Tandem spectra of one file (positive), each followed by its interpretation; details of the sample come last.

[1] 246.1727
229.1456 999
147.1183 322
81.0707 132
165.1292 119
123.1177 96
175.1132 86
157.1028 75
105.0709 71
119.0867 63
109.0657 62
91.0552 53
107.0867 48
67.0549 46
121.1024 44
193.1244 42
Ion formula probably C12H24NO4+. Another ion of the same compound would help confirm this. RT = 5.4 min.
Assigned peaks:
  67.0549 = C5H7+
  81.0707 = C6H9+
  91.0552 = C7H7+
  105.0709 = C8H9+
  107.0867 = C8H11+
  109.0657 = C7H9O+
  119.0867 = C9H11+
  121.1024 = C9H13+
  123.1177 = C9H15+
  147.1183 = C11H15+
  157.1028 = C12H13+
  165.1292 = C11H17O+
  175.1132 = C12H15O+
  193.1244 = C12H17O2+
  229.1456 = C12H21O4+

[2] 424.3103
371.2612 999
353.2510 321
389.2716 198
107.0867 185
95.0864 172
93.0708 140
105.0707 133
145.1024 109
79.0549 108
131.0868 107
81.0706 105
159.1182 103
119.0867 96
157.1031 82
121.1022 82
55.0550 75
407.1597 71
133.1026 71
Tentatively 3-Dehydrocholic acid, CC(CCC(=O)O)C1CCC2C3C(O)CC4CC(=O)CCC4(C)C3CC(O)C12C (C24H38O5, [M+NH4]+). Class: Steroids and steroid derivatives. RT = 5.4 min.
Structure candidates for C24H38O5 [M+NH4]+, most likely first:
  3-Dehydrocholic acid, CC(CCC(=O)O)C1CCC2C3C(O)CC4CC(=O)CCC4(C)C3CC(O)C12C (52%)
  6alpha,7alpha-Dihydroxy-3-oxo-5beta-cholan-24-oic Acid, CC(CCC(=O)O)C1CCC2C3C(O)C(O)C4CC(=O)CCC4(C)C3CCC12C (6%)
  6beta,12alpha-Dihydroxy-3-oxo-5beta-cholan-24-oic Acid, CC(CCC(=O)O)C1CCC2C3CC(O)C4CC(=O)CCC4(C)C3CC(O)C12C (5%)
  CC(CCC(=O)O)C1CCC2C3CCC4CC(O)CC(=O)C4(C)C3CC(O)C12C (5%)
  not listed (32%)
Assigned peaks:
  55.0550 = C4H7+
  79.0549 = C6H7+
  81.0706 = C6H9+
  93.0708 = C7H9+
  95.0864 = C7H11+
  105.0707 = C8H9+
  107.0867 = C8H11+
  119.0867 = C9H11+
  121.1022 = C9H13+
  131.0868 = C10H11+
  133.1026 = C10H13+
  145.1024 = C11H13+
  157.1031 = C12H13+
  159.1182 = C12H15+
  353.2510 = C24H33O2+
  371.2612 = C24H35O3+
  389.2716 = C24H37O4+

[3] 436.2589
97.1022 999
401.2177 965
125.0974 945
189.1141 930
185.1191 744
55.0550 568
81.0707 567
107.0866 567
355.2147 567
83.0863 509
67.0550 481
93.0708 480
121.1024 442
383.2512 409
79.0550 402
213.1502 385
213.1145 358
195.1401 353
Ion formula C20H38NO9+; adduct and structure open. A better scan would help confirm this. RT = 5.4 min.
Assigned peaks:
  55.0550 = C4H7+
  67.0550 = C5H7+
  79.0550 = C6H7+
  81.0707 = C6H9+
  83.0863 = C6H11+
  93.0708 = C7H9+
  97.1022 = C7H13+
  107.0866 = C8H11+
  121.1024 = C9H13+
  125.0974 = C8H13O+
  185.1191 = C10H17O3+
  189.1141 = C9H17O4+
  195.1401 = C12H19O2+
  213.1502 = C12H21O3+
  355.2147 = C19H31O6+
  401.2177 = C20H33O8+

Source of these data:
Organism or sample type: Mus musculus
MS platform: Q Exactive
Dataset: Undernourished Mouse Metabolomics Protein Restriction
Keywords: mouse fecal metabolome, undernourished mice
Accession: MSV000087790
